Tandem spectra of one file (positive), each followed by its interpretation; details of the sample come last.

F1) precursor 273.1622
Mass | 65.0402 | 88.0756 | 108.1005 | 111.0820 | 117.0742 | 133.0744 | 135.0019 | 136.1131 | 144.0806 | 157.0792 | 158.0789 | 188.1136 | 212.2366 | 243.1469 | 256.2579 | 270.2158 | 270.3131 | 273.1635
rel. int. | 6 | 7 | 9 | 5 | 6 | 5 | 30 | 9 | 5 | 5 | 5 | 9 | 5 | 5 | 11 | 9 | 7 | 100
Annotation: Fragments with one fitting formula: 136.1131 C9H14N+, 88.0756 C4H10NO+. Observed at 697 s.

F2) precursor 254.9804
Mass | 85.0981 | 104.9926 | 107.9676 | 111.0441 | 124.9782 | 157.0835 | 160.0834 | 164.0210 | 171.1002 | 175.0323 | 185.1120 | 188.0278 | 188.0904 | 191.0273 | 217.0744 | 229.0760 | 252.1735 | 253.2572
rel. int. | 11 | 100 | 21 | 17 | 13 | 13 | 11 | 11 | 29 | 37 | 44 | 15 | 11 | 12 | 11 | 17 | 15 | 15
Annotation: Unassigned. Observed at 719 s.

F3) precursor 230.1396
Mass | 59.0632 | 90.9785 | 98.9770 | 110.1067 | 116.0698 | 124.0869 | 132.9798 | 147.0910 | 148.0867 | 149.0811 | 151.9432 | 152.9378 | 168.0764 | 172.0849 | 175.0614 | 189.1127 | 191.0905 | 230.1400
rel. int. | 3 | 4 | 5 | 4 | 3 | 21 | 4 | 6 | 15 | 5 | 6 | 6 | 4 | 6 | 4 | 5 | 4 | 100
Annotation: Tentative composition C12H16N5+. The call may need more than this one scan. Observed at 756 s.

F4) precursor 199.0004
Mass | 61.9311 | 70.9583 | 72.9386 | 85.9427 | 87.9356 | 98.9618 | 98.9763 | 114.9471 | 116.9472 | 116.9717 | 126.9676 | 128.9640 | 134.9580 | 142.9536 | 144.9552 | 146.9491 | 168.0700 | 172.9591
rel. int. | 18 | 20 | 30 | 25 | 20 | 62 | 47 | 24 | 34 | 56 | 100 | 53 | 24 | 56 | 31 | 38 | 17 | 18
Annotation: Reads as inorganic or metal-containing ion. Observed at 767 s.

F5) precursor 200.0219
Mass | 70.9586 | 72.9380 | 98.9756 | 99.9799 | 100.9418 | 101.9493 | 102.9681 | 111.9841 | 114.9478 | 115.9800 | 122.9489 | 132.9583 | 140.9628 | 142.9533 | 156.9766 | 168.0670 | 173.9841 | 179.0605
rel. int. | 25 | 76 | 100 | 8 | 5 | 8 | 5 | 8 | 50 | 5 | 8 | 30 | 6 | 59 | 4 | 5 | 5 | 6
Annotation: Reads as inorganic or metal-containing ion. Observed at 812 s.

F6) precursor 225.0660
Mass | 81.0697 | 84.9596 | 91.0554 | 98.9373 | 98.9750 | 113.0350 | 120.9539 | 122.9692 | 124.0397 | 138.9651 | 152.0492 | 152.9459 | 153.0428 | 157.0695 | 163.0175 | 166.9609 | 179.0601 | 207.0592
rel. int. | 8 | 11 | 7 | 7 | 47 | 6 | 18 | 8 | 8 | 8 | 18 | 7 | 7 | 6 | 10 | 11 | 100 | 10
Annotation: [M+H]+ of C13H8N2O2; best candidate, uncertain: phenazine-1-carboxylic acid, O=C(O)c1cccc2nc3ccccc3nc12. Observed at 893 s.
Structure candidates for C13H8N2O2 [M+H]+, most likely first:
- phenazine-1-carboxylic acid, O=C(O)c1cccc2nc3ccccc3nc12, p=58%
- something else, p=42%
Peak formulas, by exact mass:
- 152.0492 = C11H6N+ loss of C2H3NO2
- 179.0601 = C12H7N2+ loss of CH2O2

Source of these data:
Organism or sample type: Pseudomonas aeruginosa
Mass spectrometer: maXis
Study design: Example dataset for a feature-based molecular networking protocol for metabolite annotation, using LC-MS/MS data from Pseudomonas aeruginosa PA14.
Sample metadata: strain: PA14; method: Bruker maXis LC-MS/MS
Project: MIMB Feature Based Molecular Networking for Metabolite Annotation Sample Data
Keywords: Pseudomonas aeruginosa
MassIVE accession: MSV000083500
